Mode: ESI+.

{"title": "S1", "parent_mz": 263.2371, "charge": "1+", "mz": [55.0548, 67.0545, 69.0702, 81.0700, 83.0857, 93.0699, 95.0855, 97.1012, 109.1011, 119.0856, 121.1014, 123.1166, 133.1011, 135.1163, 147.1168, 149.1326, 245.2262, 263.2369], "height": [12, 32, 22, 46, 18, 17, 50, 12, 33, 11, 21, 13, 15, 14, 12, 11, 30, 100], "assignment": ["C4H7+", "C5H7+", "C5H9+", "C6H9+", "C6H11+", "C7H9+", "C7H11+", "C7H13+", "C8H13+", "C9H11+", "C9H13+", "C9H15+", "C10H13+", "C10H15+", "C11H15+", "C11H17+", "C18H29+ loss of H2O", "C18H31O+ precursor"]}
Result: The ion is C18H31O+. Likely class: Fatty Acyls. RT 466 s.

{"title": "S2", "parent_mz": 588.4466, "charge": "1+", "mz": [57.0704, 71.0858, 85.1013, 87.0439, 89.0597, 91.0541, 93.0698, 121.0648, 133.0860, 147.0802, 149.0963, 163.1115, 165.0910, 177.1125, 209.1174, 289.2522, 333.2784, 403.2344], "height": [39, 34, 25, 12, 100, 5, 6, 39, 60, 9, 5, 6, 23, 20, 9, 16, 21, 11], "assignment": ["C4H9+", "C5H11+", "C6H13+", "C4H7O2+", "", "C7H7+", "C7H9+", "C8H9O+", "", "C10H11O+", "C10H13O+", "C11H15O+", "C10H13O2+", "", "C12H17O3+", "C20H33O+", "", ""]}
Result: Tentatively CCCCCCCCCCCCc1ccc(OCCOCCOCCOCCOCCOCCOCCO)cc1 or a related isomer (C32H58O8, [M+NH4]+). RT 467 s.
Structure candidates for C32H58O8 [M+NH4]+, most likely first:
CCCCCCCCCCCCc1ccc(OCCOCCOCCOCCOCCOCCOCCO)cc1: 0.09
CCCCCCCCCCC(C)c1ccc(OCCOCCOCCOCCOCCOCCOCCO)cc1 (in silico): 0.03
none of these: 0.88

{"title": "S3", "parent_mz": 495.2568, "charge": "1+", "mz": [57.0704, 69.0701, 81.0701, 93.0701, 95.0853, 109.1012, 211.0944, 263.0543, 267.1202, 285.2436, 309.0599, 327.0687, 383.1315, 395.2561, 439.1930, 463.3216, 477.3352, 495.2557], "height": [3, 3, 4, 3, 4, 4, 8, 3, 3, 3, 3, 7, 18, 3, 30, 4, 3, 100], "assignment": ["C4H9+", "C5H9+", "C6H9+", "C7H9+", "C7H11+", "C8H13+", "C9H16NaO4+", "C13H11O6+", "C12H20NaO5+", "", "", "C12H16NaO9+", "C16H24NaO9+", "", "C20H32NaO9+ loss of C4H8", "", "", "C24H40NaO9+ precursor"]}
Result: Likely formula C24H40O9 ([M+Na]+, ion C24H40NaO9+). This ion alone may not settle the call. RT 468 s.

{"title": "S4", "parent_mz": 479.2616, "mz": [55.0547, 67.0544, 81.0699, 83.0856, 89.0597, 95.0856, 97.1010, 107.0853, 109.1012, 121.1015, 123.0779, 167.0681, 183.0994, 207.0992, 221.1137, 337.2345, 423.2011, 479.2606], "height": [4, 5, 9, 7, 7, 6, 4, 4, 5, 4, 28, 14, 4, 81, 4, 9, 18, 100], "assignment": ["C4H7+", "C5H7+", "C6H9+", "C6H11+", "C4H9O2+", "C7H11+", "C7H13+", "C8H11+", "C8H13+", "C9H13+", "C6H12NaO+", "C7H12NaO3+", "C8H16NaO3+", "C10H16NaO3+", "", "C18H34NaO4+", "", "C24H40NaO8+ precursor"]}
Result: Tentatively CC(C)(C)OC(=O)CCOCCOCCOCCOCCOCCOCc1ccccc1 (C24H40O8, [M+Na]+). A better scan would help confirm this. RT 469 s.
Structure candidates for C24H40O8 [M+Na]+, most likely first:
CC(C)(C)OC(=O)CCOCCOCCOCCOCCOCCOCc1ccccc1: 0.53
none of these: 0.47

{"title": "S5", "parent_mz": 672.5258, "charge": "1+", "mz": [57.0703, 59.0495, 71.0859, 73.0652, 85.1013, 87.0440, 89.0597, 103.0755, 117.0914, 133.0857, 147.1013, 177.1117, 238.0000, 239.9096, 257.9211, 275.7387, 298.0424, 500.7646], "height": [43, 17, 35, 9, 19, 7, 100, 22, 13, 54, 6, 17, 5, 5, 5, 5, 7, 5], "assignment": ["C4H9+", "C3H7O+", "C5H11+", "C4H9O+", "C6H13+", "C4H7O2+", "C4H9O2+", "C5H11O2+", "C6H13O2+", "C6H13O3+", "C7H15O3+", "C8H17O4+", "", "", "", "", "", ""]}
Result: Tentatively CCCCCCCCCCCCCCOCCOCCOCCOCCOCCOCCOCCOCCOCCOCCO or a related isomer (C34H70O11, [M+NH4]+). Likely class: Organooxygen compounds. RT 470 s.
Structure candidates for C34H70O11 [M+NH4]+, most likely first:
CCCCCCCCCCCCCCOCCOCCOCCOCCOCCOCCOCCOCCOCCOCCO: 0.58
none of these: 0.42

{"title": "S6", "parent_mz": 500.3951, "charge": "1+", "mz": [57.0704, 71.0858, 85.1012, 87.0442, 89.0598, 93.0698, 121.0647, 133.0858, 147.0804, 165.0909, 177.1123, 209.1167, 227.1277, 289.2530, 315.1801, 333.2789, 356.2866, 483.3656], "height": [60, 44, 30, 6, 100, 8, 91, 70, 13, 55, 11, 22, 7, 13, 83, 15, 9, 8], "assignment": ["C4H9+", "C5H11+", "C6H13+", "C4H7O2+", "", "C7H9+", "C8H9O+", "", "C10H11O+", "C10H13O2+", "", "C12H17O3+", "C12H19O4+", "", "C16H27O6+", "", "", ""]}
Result: Tentatively CCCCCCCCCCCCc1ccc(OCCOCCOCCOCCOCCO)cc1 or a related isomer (C28H50O6, [M+NH4]+). Likely class: Benzene and substituted derivatives. RT 471 s.
Structure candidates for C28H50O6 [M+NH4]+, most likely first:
CCCCCCCCCCCCc1ccc(OCCOCCOCCOCCOCCO)cc1: 0.17
CCCCCCCCCC(C)(C)c1ccc(OCCOCCOCCOCCOCCO)cc1 (in silico): 0.05
none of these: 0.78

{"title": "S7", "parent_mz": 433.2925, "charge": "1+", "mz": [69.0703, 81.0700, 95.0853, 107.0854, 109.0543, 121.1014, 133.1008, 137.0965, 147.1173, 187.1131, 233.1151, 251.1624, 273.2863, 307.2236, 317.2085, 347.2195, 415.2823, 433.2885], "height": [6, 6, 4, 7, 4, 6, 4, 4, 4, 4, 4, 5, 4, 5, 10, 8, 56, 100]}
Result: Tentative formulas, best first: C24H42NaO5+ (score 0.65, explains 81%). If right, neutral C24H42O5, [M+Na]+. Assuming C24H42NaO5+: peaks explained: 415.2823 C24H40NaO4+, 347.2195 C19H32NaO4+, 317.2085 C18H30NaO3+, 307.2236 C17H32NaO3+, 251.1624 C13H24NaO3+, 233.1151 C12H18NaO3+, 147.1173 C11H15+, 137.0965 C9H13O+, 133.1008 C10H13+, 121.1014 C9H13+, 107.0854 C8H11+, 95.0853 C7H11+, 81.0700 C6H9+, 69.0703 C5H9+. Precursor loses H2O to 415.2823. RT 471 s.

{"title": "S8", "parent_mz": 473.2744, "charge": "1+", "mz": [57.0704, 69.0338, 113.0233, 157.0129, 159.0286, 169.0859, 185.0081, 203.0185, 231.0135, 259.0814, 287.0756, 315.1440], "height": [23, 13, 100, 4, 18, 27, 9, 23, 28, 9, 6, 14], "assignment": ["C4H9+", "C4H5O+", "C5H5O3+", "C6H5O5+", "C6H7O5+", "C9H13O3+", "C7H5O6+", "C7H7O7+", "C8H7O8+", "C11H15O7+", "C12H15O8+", "C15H23O7+"]}
Result: Likely formula C24H40O9 ([M+H]+, ion C24H41O9+). Likely class: Carboxylic acids and derivatives. RT 472 s.
Structure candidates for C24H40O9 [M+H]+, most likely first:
tetrabutyl oxolane-2,3,4,5-tetracarboxylate, CCCCOC(=O)C1OC(C(=O)OCCCC)C(C(=O)OCCCC)C1C(=O)OCCCC: 0.15
tetrakis(2-methylpropyl) oxolane-2,3,4,5-tetracarboxylate, CC(C)COC(=O)C1OC(C(=O)OCC(C)C)C(C(=O)OCC(C)C)C1C(=O)OCC(C)C: 0.13
none of these: 0.72

{"title": "S9", "parent_mz": 466.3745, "charge": "1+", "mz": [57.0704, 71.0858, 73.0287, 85.1013, 89.0597, 95.0854, 133.0859, 151.0968, 177.1126, 239.1489, 421.3522], "height": [31, 37, 48, 28, 100, 4, 58, 5, 9, 49, 11], "assignment": ["C4H9+", "C5H11+", "C3H5O2+", "C6H13+", "", "C7H11+", "", "C6H15O4+", "", "C10H23O6+", "C23H49O6+ loss of CH3NO"]}
Result: Likely formula C24H48O7 ([M+NH4]+, ion C24H52NO7+). Likely class: Carboxylic acids and derivatives. A better scan would help confirm this. RT 473 s.
Structure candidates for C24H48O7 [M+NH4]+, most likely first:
CCCCCCCCCCCCCC(=O)OCCOCCOCCOCCOCCO: 0.06
CCCCCCCCCCCCCOCCOCCOCCOCCOCCOC=O (in silico): 0.05
CCCCCCCCCCCCOCCOCCOCCOCCOCCOC(C)=O: 0.03
none of these: 0.86

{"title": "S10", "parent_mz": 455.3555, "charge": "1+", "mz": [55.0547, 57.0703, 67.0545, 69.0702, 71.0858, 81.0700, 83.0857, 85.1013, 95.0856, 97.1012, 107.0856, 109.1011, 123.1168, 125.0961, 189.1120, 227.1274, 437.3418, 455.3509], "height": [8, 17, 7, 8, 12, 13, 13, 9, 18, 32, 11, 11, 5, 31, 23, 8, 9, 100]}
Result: Fragments with one fitting formula: 125.0961 C8H13O+, 123.1168 C9H15+, 109.1011 C8H13+, 107.0856 C8H11+, 97.1012 C7H13+, 95.0856 C7H11+, 85.1013 C6H13+, 83.0857 C6H11+, 81.0700 C6H9+, 71.0858 C5H11+, 69.0702 C5H9+, 67.0545 C5H7+, 57.0703 C4H9+, 55.0547 C4H7+. RT 474 s.

{"title": "S11", "parent_mz": 283.2632, "mz": [55.0547, 57.0704, 69.0702, 71.0858, 81.0700, 83.0857, 93.0699, 95.0856, 97.0649, 97.1012, 107.0855, 109.1012, 111.1167, 121.1012, 135.1167, 149.1324, 219.2108, 237.2211], "height": [35, 60, 94, 46, 62, 100, 35, 70, 35, 83, 50, 49, 39, 61, 71, 51, 75, 47], "assignment": ["C4H7+", "C4H9+", "C5H9+", "C5H11+", "C6H9+", "C6H11+", "C7H9+", "C7H11+", "C6H9O+", "C7H13+", "C8H11+", "C8H13+", "C8H15+", "C9H13+", "C10H15+", "C11H17+", "C16H27+ loss of C2H8O2", "C16H29O+ loss of C2H6O"]}
Result: The ion is C18H35O2+. Likely class: Fatty Acyls. RT 474 s.

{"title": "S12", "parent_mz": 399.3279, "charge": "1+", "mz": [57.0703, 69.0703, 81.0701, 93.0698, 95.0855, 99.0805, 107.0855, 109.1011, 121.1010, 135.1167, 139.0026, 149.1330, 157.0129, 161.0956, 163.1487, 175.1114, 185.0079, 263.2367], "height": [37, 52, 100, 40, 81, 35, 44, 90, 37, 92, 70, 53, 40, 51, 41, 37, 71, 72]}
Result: Fragments with one fitting formula: 163.1487 C12H19+, 161.0956 C11H13O+, 157.0129 C6H5O5+, 135.1167 C10H15+, 121.1010 C9H13+, 109.1011 C8H13+, 107.0855 C8H11+, 99.0805 C6H11O+, 95.0855 C7H11+, 93.0698 C7H9+, 81.0701 C6H9+, 69.0703 C5H9+, 57.0703 C4H9+. RT 474 s.

{"title": "S13", "parent_mz": 496.4210, "mz": [57.0703, 59.0496, 71.0858, 73.0651, 83.0856, 85.1013, 89.0597, 97.1011, 103.0753, 133.0858, 147.1014, 177.1120, 283.1751, 297.1899, 366.1975, 479.3977], "height": [30, 17, 31, 5, 5, 22, 100, 6, 23, 47, 7, 13, 8, 5, 8, 7], "assignment": ["C4H9+", "C3H7O+", "C5H11+", "C4H9O+", "C6H11+", "C6H13+", "", "C7H13+", "C5H11O2+", "", "C7H15O3+", "", "C12H27O7+", "C13H29O7+", "", ""]}
Result: Tentatively 3,6,9,12,15,18-Hexaoxadotriacontan-1-ol, CCCCCCCCCCCCCCOCCOCCOCCOCCOCCOCCO or a related isomer (C26H54O7, [M+NH4]+). Likely class: Organooxygen compounds. RT 475 s.
Structure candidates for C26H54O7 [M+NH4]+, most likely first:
3,6,9,12,15,18-Hexaoxadotriacontan-1-ol, CCCCCCCCCCCCCCOCCOCCOCCOCCOCCOCCO: 0.56
none of these: 0.44

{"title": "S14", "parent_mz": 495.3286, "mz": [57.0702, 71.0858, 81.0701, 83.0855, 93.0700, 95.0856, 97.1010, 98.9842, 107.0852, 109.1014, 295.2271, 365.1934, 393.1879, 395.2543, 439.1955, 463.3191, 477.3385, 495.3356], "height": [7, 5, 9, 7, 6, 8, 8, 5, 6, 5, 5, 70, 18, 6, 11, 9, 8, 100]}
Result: Fragments with one fitting formula: 109.1014 C8H13+, 107.0852 C8H11+, 97.1010 C7H13+, 95.0856 C7H11+, 93.0700 C7H9+, 83.0855 C6H11+, 81.0701 C6H9+, 71.0858 C5H11+, 57.0702 C4H9+. RT 477 s.

{"title": "S15", "parent_mz": 452.3948, "charge": "1+", "mz": [57.0704, 59.0496, 69.0702, 71.0858, 73.0651, 83.0856, 85.1013, 89.0597, 97.1012, 99.1170, 103.0753, 107.0703, 133.0858, 147.1013, 177.1122, 239.1483, 253.1640, 435.3683], "height": [38, 25, 5, 31, 7, 5, 26, 100, 7, 4, 29, 5, 52, 9, 11, 12, 9, 11], "assignment": ["C4H9+", "C3H7O+", "C5H9+", "C5H11+", "C4H9O+", "C6H11+", "C6H13+", "", "C7H13+", "C7H15+", "C5H11O2+", "C4H11O3+", "", "C7H15O3+", "", "C10H23O6+", "C11H25O6+", "C24H51O6+ loss of NH3"]}
Result: Tentatively CCCCCCCCCCCCCCOCCOCCOCCOCCOCCO or a related isomer (C24H50O6, [M+NH4]+). Likely class: Organooxygen compounds. RT 477 s.
Structure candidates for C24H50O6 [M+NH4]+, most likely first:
CCCCCCCCCCCCCCOCCOCCOCCOCCOCCO: 0.52
none of these: 0.48

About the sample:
Source given for the study: environmental samples
Instrument: Q Exactive
Preparation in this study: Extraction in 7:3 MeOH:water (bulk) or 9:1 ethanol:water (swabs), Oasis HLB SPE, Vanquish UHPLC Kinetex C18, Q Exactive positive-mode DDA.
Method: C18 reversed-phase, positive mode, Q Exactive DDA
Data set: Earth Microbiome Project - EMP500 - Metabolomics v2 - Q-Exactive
